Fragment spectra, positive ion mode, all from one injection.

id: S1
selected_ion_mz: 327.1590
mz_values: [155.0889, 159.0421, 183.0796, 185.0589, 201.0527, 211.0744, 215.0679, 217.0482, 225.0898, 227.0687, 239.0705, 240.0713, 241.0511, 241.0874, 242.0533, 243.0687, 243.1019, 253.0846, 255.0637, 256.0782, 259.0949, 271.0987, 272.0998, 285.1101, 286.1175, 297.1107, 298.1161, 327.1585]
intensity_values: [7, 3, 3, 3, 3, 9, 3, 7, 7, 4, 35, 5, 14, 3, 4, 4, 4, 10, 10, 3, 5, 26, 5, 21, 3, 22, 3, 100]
Composition C20H23O4+; not identified further. A better scan would help confirm this. RT 613 s.

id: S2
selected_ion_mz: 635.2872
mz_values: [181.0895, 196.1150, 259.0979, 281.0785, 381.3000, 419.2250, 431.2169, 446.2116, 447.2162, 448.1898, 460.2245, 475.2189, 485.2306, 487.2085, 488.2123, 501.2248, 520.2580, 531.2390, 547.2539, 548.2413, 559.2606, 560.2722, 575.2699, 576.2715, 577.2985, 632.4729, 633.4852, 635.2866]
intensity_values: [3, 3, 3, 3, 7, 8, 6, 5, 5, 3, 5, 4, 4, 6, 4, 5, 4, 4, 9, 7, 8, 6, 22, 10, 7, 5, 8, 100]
Ion C37H39N4O6+, likely [M+H]+ of C37H38N4O6; structure open. Likely class: Tetrapyrroles and derivatives. A better scan would help confirm this. Estimated probability 0.85. RT 615 s.
Peak assignments: 635.2866: C37H39N4O6+ (precursor); 559.2606: C36H35N2O4+ (loss of CH4N2O2); 548.2413: C33H32N4O4+•; 547.2539: C30H35N4O6+ (loss of C7H4); 531.2390: C33H31N4O3+ (loss of C4H8O3); 501.2248: C29H31N3O5+•; 488.2123: C35H26N3+ (loss of C2H13NO6); 485.2306: C29H31N3O4+•; 475.2189: C35H27N2+ (loss of C2H12N2O6); 460.2245: C27H30N3O4+ (loss of C10H9NO2); 447.2162: C28H31O5+ (loss of C9H8N4O); 446.2116: C31H28NO2+ (loss of C6H11N3O4); 431.2169: C23H31N2O6+; 419.2250: C30H29NO+•; 259.0979: C16H11N4+; 181.0895: C13H11N+•

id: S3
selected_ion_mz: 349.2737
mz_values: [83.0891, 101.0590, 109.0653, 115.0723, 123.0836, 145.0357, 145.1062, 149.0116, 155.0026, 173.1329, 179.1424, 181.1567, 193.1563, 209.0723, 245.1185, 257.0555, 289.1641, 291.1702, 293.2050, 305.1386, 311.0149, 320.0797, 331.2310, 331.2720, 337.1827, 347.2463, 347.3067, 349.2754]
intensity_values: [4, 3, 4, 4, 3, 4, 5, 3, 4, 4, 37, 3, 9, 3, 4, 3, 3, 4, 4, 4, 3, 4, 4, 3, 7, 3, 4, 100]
Composition C22H37O3+; not identified further. RT 615 s.

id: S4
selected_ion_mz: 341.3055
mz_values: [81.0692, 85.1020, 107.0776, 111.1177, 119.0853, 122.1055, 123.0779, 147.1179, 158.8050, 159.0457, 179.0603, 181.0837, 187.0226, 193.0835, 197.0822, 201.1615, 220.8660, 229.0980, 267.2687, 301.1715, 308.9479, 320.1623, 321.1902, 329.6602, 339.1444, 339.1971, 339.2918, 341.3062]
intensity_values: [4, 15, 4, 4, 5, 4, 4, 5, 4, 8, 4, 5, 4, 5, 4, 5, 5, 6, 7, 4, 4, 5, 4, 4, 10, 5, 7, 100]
Composition C21H41O3+; not identified further. RT 616 s.

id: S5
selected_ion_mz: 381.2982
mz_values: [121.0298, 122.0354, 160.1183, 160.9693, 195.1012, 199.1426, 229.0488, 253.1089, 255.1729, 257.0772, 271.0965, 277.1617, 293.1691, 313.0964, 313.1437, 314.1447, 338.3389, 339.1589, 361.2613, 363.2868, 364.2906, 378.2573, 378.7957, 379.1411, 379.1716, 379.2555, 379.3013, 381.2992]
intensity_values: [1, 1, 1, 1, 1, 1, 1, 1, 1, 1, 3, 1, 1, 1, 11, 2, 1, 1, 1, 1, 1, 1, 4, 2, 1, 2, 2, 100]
Composition C21H42NaO4+; not identified further. Another ion of the same compound would help confirm this. RT 617 s.

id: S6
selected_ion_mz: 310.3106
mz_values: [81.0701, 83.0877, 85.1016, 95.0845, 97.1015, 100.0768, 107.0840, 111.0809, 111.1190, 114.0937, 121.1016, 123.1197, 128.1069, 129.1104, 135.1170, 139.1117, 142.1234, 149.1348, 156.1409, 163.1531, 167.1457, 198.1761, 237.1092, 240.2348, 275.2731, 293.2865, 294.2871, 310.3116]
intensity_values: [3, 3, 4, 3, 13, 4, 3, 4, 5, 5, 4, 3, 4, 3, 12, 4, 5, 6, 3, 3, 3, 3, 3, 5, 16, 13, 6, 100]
Probably FA 20:1 amide, C20H39NO, as [M+H]+. RT 619 s.

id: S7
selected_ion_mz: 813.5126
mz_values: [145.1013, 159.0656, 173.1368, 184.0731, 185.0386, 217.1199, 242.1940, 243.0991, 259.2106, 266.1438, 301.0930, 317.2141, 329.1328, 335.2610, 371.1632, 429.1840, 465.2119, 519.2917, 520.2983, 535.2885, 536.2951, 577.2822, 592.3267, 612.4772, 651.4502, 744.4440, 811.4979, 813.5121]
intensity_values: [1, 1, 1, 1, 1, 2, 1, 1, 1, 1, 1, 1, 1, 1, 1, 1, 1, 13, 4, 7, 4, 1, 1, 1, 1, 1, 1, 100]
Best ion formula, uncertain: C45H74NaO11+. Estimated probability 0.59. RT 621 s.
Peak assignments: 813.5121: C45H74NaO11+ (precursor); 536.2951: C27H45NaO9+•; 535.2885: C27H44NaO9+; 519.2917: C27H44NaO8+; 465.2119: C24H33O9+; 329.1328: C26H17+; 301.0930: C13H17O8+; 243.0991: C13H16NaO3+; 217.1199: C12H18NaO2+; 159.0656: C7H11O4+; 145.1013: C11H13+

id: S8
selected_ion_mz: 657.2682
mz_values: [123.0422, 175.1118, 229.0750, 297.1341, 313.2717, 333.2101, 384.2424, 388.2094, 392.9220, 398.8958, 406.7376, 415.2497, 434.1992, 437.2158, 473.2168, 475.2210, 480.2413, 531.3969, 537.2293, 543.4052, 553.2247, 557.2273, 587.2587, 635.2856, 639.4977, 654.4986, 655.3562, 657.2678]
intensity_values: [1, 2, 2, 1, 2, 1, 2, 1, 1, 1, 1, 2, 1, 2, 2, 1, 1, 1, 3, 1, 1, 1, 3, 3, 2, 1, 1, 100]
Best ion formula, uncertain: C37H38N4NaO6+. Another ion of the same compound would help confirm this. RT 623 s.

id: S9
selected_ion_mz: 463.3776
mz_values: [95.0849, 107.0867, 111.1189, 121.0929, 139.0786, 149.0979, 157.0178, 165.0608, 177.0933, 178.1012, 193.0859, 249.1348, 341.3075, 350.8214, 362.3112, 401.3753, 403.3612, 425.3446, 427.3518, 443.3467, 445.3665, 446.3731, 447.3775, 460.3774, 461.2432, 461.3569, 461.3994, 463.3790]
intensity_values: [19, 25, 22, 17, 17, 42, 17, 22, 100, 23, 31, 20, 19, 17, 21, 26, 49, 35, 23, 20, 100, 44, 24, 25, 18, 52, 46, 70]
Composition C29H51O4+; not identified further. A better scan would help confirm this. Some main peaks are unassigned, so the spectrum may be mixed. RT 625 s.

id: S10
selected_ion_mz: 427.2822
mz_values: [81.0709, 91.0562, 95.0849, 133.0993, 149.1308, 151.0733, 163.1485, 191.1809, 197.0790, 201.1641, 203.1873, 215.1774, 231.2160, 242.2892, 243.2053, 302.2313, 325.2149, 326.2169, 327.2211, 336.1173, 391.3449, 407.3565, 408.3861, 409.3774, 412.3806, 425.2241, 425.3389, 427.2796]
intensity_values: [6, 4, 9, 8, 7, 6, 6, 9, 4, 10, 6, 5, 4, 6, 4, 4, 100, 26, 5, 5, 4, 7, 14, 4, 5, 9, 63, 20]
Composition C25H40NaO4+; not identified further. A better scan would help confirm this. RT 627 s.

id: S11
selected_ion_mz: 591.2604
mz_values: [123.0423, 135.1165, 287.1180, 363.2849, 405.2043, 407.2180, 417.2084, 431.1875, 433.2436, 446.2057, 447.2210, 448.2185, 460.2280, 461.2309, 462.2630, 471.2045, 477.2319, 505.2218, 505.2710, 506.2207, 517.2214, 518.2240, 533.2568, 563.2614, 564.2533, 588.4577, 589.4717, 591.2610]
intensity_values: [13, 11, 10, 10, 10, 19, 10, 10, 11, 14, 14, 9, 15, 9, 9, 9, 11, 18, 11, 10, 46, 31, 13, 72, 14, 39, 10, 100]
Best ion formula, uncertain: C35H35N4O5+. A better scan would help confirm this. RT 632 s.

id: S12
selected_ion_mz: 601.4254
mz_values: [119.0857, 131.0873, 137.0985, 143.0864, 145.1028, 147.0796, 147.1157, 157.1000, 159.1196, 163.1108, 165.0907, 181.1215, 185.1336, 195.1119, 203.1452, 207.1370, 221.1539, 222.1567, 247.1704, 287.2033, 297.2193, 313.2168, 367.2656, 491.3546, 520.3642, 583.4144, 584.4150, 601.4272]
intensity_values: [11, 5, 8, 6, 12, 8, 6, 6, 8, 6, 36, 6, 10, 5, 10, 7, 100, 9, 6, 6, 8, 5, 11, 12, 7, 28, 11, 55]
Composition C40H57O4+; not identified further. A better scan would help confirm this. Estimated probability 0.94. RT 634 s.
Peak assignments: 601.4272: C40H57O4+ (precursor); 583.4144: C40H55O3+ (loss of H2O); 313.2168: C21H29O2+; 247.1704: C16H23O2+; 221.1539: C14H21O2+; 185.1336: C14H17+; 165.0907: C10H13O2+; 147.0796: C10H11O+; 143.0864: C11H11+; 119.0857: C9H11+

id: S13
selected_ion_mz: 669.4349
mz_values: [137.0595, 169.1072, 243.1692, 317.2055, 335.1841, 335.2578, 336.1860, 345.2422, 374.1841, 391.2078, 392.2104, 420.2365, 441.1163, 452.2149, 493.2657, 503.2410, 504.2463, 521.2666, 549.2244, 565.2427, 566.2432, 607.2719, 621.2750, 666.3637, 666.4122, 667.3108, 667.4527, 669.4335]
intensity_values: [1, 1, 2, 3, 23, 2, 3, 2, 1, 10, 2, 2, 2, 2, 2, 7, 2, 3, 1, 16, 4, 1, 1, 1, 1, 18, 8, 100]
Best ion formula, uncertain: C40H61O8+. A better scan would help confirm this. RT 635 s.

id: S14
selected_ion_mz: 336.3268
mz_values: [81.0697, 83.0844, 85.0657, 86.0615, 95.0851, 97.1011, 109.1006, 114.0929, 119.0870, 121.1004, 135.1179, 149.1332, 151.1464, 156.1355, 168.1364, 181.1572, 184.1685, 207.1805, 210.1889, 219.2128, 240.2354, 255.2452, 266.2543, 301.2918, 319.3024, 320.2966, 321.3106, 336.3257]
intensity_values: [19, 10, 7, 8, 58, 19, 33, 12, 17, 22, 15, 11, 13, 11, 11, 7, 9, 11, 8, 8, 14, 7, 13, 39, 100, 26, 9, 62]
Composition C22H42NO+; not identified further. RT 636 s.

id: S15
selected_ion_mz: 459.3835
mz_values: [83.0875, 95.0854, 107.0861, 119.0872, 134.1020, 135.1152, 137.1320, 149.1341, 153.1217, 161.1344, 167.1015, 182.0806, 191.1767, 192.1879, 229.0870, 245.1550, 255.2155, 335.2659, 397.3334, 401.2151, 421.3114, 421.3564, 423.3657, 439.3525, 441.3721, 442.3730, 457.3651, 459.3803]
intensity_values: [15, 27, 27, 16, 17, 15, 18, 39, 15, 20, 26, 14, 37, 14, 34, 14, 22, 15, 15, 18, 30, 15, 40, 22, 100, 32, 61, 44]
Composition C30H51O3+; not identified further. RT 636 s.

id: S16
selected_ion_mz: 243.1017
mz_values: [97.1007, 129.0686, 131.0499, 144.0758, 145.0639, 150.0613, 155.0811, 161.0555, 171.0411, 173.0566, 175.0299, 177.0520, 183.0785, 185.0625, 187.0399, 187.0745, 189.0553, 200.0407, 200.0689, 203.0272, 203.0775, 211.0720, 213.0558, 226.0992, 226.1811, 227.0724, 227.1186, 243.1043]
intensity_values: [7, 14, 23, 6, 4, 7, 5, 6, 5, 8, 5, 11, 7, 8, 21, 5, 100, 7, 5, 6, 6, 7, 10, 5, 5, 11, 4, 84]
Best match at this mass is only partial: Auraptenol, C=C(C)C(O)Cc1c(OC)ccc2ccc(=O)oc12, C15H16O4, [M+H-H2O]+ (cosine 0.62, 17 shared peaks). Formula candidates: C15H15O3+ (19% of fragment height). Precursor loses C4H8 to 187.0399. RT 637 s.

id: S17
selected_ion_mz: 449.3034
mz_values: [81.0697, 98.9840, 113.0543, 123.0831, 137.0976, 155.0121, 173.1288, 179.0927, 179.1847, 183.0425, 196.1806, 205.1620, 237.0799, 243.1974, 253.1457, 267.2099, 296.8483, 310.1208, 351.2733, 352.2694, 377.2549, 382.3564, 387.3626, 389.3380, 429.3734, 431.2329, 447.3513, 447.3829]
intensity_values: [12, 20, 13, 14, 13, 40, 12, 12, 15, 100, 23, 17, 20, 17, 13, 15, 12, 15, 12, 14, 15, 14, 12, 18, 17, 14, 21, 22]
Best ion formula, uncertain: C23H46O6P+. RT 639 s.

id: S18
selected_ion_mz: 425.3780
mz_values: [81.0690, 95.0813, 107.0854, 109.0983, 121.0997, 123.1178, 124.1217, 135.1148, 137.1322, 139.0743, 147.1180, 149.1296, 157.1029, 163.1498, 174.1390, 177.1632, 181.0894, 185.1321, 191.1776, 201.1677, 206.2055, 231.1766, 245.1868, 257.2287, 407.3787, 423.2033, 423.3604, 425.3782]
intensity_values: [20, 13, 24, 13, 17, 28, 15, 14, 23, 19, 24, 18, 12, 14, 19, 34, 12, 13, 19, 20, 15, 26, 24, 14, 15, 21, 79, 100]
Composition C30H49O+; not identified further. RT 640 s.

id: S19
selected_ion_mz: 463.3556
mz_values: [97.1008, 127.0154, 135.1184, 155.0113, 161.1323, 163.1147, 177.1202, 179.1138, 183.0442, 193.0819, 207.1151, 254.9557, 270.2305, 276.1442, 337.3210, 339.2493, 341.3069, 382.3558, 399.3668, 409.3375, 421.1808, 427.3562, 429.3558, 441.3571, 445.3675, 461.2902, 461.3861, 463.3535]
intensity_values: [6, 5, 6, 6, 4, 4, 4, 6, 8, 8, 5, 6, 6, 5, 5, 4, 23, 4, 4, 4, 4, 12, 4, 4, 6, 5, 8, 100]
Best ion formula, uncertain: C30H48NaO2+. Another ion of the same compound would help confirm this. RT 640 s.

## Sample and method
Sample origin: Citrus sinensis
Mass spectrometer: maXis 4G
Study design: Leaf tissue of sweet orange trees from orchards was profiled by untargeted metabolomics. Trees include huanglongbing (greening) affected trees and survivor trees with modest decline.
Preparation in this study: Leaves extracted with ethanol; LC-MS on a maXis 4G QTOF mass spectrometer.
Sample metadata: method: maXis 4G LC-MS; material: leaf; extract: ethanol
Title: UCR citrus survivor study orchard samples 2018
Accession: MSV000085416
